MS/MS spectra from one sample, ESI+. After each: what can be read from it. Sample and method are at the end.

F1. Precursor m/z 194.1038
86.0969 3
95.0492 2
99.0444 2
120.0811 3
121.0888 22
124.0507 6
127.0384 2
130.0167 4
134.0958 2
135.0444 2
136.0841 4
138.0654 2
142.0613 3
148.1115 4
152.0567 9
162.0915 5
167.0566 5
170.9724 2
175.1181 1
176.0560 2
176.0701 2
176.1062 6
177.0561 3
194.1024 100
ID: Ion formula probably C8H12N5O+. This spectrum alone may not be enough to confirm it. Elutes at 1.1 min.

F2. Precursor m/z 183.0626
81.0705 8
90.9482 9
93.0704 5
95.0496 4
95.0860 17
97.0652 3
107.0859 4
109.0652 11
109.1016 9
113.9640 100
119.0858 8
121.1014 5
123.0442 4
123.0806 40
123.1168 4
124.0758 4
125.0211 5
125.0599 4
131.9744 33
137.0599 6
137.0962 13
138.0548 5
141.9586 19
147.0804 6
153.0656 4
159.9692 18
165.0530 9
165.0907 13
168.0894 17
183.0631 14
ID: C7H12NaO4+; most likely C7H12O4 as [M+Na]+. No structure assigned. Much of the strong signal is not assigned to this ion. Elutes at 1.5 min.

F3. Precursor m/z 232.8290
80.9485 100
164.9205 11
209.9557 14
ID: Reads as inorganic or metal-containing ion. (p = 0.80). Elutes at 0.6 min.

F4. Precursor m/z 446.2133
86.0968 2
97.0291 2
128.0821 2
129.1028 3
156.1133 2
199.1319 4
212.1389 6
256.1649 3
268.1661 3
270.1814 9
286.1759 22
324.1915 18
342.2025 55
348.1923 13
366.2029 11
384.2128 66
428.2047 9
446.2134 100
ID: Neutral losses: H2O to 428.2047, C6H8O6 to 270.1814. Ranked ion formulas (unconfirmed): C19H32N3O9+ (score 0.75, explains 93%). If right, neutral C19H31N3O9, [M+H]+. If C19H32N3O9+: main product ions: 428.2047 C19H30N3O8+, 384.2128 C18H30N3O6+, 366.2029 C18H28N3O5+, 348.1923 C18H26N3O4+, 342.2025 C16H28N3O5+, 324.1915 C16H26N3O4+, 286.1759 C13H24N3O4+, 270.1814 C13H24N3O3+, 129.1028 C6H13N2O+. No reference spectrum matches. Elutes at 1.2 min.

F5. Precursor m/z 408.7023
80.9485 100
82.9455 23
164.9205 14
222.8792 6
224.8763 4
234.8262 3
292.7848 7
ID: Reads as inorganic or metal-containing ion. (p = 0.80). Elutes at 0.7 min.

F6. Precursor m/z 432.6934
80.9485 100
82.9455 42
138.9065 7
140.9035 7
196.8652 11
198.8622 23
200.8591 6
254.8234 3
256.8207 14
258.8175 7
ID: Reads as inorganic or metal-containing ion. (p = 0.80). Elutes at 0.8 min.

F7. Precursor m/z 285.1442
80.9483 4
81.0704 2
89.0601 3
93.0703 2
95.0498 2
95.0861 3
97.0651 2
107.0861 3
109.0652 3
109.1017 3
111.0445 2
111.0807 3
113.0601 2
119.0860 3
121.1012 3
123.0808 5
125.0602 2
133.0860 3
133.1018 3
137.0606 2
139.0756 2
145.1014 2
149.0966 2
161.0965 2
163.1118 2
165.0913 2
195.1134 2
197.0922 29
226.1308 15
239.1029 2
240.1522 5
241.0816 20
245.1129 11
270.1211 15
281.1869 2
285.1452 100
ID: [M+H]+ of C13H20N2O5, probably Palythene, CC=CNC1=C(OC)C(=NCC(=O)O)CC(O)(CO)C1. Likely class: Carboxylic acids and derivatives. (p = 0.71). Elutes at 1.3 min.
Ranked candidates for C13H20N2O5 [M+H]+: Palythene, CC=CNC1=C(OC)C(=NCC(=O)O)CC(O)(CO)C1 (71%); other (29%)
Peak formulas, by exact mass: m/z 81.0704 C6H9+; m/z 89.0601 C4H9O2+; m/z 93.0703 C7H9+; m/z 95.0498 C6H7O+; m/z 95.0861 C7H11+; m/z 97.0651 C6H9O+; m/z 107.0861 C8H11+; m/z 109.0652 C7H9O+; m/z 109.1017 C8H13+; m/z 111.0445 C6H7O2+; m/z 111.0807 C7H11O+; m/z 113.0601 C6H9O2+; m/z 119.0860 C9H11+; m/z 125.0602 C7H9O2+; m/z 137.0606 C8H9O2+; m/z 139.0756 C8H11O2+; m/z 149.0966 C10H13O+; m/z 161.0965 C11H13O+; m/z 163.1118 C11H15O+; m/z 165.0913 C10H13O2+; m/z 195.1134 C10H15N2O2+ (loss of C3H6O3); m/z 197.0922 C9H13N2O3+ (loss of C4H8O2); m/z 226.1308 C11H18N2O3+•; m/z 239.1029 C11H15N2O4+ (loss of C2H6O); m/z 241.0816 C10H13N2O5+ (loss of C3H8); m/z 245.1129 C10H17N2O5+ (loss of C3H4); m/z 270.1211 C12H18N2O5+•; m/z 285.1452 precursor

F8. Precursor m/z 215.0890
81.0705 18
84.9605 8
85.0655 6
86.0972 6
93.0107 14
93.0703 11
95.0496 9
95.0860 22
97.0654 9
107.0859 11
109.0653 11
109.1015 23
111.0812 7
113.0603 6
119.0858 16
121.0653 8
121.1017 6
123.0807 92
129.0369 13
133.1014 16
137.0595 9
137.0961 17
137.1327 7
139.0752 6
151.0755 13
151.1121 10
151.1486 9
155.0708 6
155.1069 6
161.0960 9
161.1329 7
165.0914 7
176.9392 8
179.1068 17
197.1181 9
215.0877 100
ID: Fragments with one fitting formula: 85.0655 C5H9O+. No confident formula. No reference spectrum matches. Elutes at 1.7 min.

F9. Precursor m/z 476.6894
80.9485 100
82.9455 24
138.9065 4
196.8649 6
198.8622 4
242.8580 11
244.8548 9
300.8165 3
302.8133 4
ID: Reads as inorganic or metal-containing ion. (p = 0.80). Elutes at 0.7 min.

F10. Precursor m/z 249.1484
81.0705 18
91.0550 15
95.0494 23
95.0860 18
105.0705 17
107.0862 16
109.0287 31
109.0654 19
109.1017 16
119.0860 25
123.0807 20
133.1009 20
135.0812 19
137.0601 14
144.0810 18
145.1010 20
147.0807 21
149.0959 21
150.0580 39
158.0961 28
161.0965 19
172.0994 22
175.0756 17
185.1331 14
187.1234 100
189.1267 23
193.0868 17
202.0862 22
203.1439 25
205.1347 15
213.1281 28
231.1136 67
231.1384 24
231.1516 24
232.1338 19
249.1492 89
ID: The ion is C15H21O3+. (p = 0.99). Elutes at 1.7 min.
Peak formulas, by exact mass: m/z 81.0705 C6H9+; m/z 91.0550 C7H7+; m/z 95.0494 C6H7O+; m/z 95.0860 C7H11+; m/z 105.0705 C8H9+; m/z 107.0862 C8H11+; m/z 109.0287 C6H5O2+; m/z 109.0654 C7H9O+; m/z 109.1017 C8H13+; m/z 119.0860 C9H11+; m/z 137.0601 C8H9O2+; m/z 147.0807 C10H11O+; m/z 149.0959 C10H13O+; m/z 161.0965 C11H13O+ (loss of C4H8O2); m/z 175.0756 C11H11O2+ (loss of C4H10O); m/z 185.1331 C14H17+ (loss of CH2O2 + H2O); m/z 193.0868 C11H13O3+ (loss of C4H8); m/z 203.1439 C14H19O+ (loss of CH2O2); m/z 213.1281 C15H17O+ (loss of 2 H2O); m/z 231.1384 C15H19O2+ (loss of H2O); m/z 249.1492 precursor

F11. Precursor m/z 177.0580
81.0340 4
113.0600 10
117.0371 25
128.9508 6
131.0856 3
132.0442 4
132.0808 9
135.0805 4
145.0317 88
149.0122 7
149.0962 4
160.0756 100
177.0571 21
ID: Ion formula probably C7H13O3S+. (p = 0.65). Elutes at 1.9 min.
Peak formulas, by exact mass: m/z 113.0600 C6H9O2+ (loss of CH4OS); m/z 117.0371 C5H9OS+ (loss of C2H4O2); m/z 145.0317 C6H9O2S+ (loss of CH4O); m/z 177.0571 precursor

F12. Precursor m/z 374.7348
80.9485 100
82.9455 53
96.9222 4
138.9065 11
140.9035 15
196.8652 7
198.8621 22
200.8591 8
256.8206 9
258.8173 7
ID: Reads as inorganic or metal-containing ion. (p = 0.80). Elutes at 0.7 min.

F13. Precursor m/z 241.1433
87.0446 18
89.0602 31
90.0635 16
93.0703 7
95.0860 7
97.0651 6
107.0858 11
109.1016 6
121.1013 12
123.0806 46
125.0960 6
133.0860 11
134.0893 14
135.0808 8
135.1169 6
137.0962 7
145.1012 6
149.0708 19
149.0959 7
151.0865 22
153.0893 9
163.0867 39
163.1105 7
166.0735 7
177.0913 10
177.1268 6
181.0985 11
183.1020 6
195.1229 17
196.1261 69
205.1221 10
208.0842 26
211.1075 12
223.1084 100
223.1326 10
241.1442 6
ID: C13H21O4+; most likely C13H20O4 as [M+H]+. No structure assigned. Much of the strong signal is not assigned to this ion. Elutes at 1.6 min.

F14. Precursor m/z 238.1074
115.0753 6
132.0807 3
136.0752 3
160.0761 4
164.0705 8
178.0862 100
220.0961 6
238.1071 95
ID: C12H16NO4+; most likely C12H15NO4 as [M+H]+. No structure assigned. (p = 0.86). Elutes at 1.2 min.
Peak formulas, by exact mass: m/z 115.0753 C6H11O2+; m/z 164.0705 C9H10NO2+ (loss of C3H6O2); m/z 178.0862 C10H12NO2+ (loss of C2H4O2); m/z 238.1071 precursor

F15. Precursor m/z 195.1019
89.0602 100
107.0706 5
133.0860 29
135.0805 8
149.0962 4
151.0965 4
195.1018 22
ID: C11H15O3+; most likely C11H14O3 as [M+H]+. No structure assigned. (p = 0.85). Elutes at 1.0 min.
Peak formulas, by exact mass: m/z 107.0706 C4H11O3+ (loss of C7H4); m/z 195.1018 precursor

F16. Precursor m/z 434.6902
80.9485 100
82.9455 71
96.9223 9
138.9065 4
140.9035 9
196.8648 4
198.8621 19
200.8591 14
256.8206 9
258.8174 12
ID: Reads as inorganic or metal-containing ion. (p = 0.80). Elutes at 0.7 min.

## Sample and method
Source given for the study: environmental samples
Acquired on: Q Exactive
Sample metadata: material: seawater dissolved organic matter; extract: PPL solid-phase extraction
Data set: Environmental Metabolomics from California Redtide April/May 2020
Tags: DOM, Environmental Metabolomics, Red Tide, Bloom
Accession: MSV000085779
